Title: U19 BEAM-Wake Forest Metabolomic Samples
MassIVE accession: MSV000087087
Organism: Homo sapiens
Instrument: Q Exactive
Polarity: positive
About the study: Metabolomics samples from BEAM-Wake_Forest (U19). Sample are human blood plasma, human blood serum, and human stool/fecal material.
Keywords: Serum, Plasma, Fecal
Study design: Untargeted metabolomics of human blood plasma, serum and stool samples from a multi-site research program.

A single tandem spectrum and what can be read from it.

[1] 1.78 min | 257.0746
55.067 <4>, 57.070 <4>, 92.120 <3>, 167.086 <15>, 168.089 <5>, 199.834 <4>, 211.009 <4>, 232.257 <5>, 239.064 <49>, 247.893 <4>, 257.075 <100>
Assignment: Tentatively Ethylenediaminetriacetic acid, O=C(O)CNCCN(CC(=O)O)CC(=O)O (C8H14N2O6, [M+Na]+). Class: Carboxylic acids and derivatives. Another ion of the same compound would help confirm this. (p = 0.66).
Annotated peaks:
  57.070: C4H9+
  239.064: C8H12N2NaO5+
  257.075: C8H14N2NaO6+ (precursor)
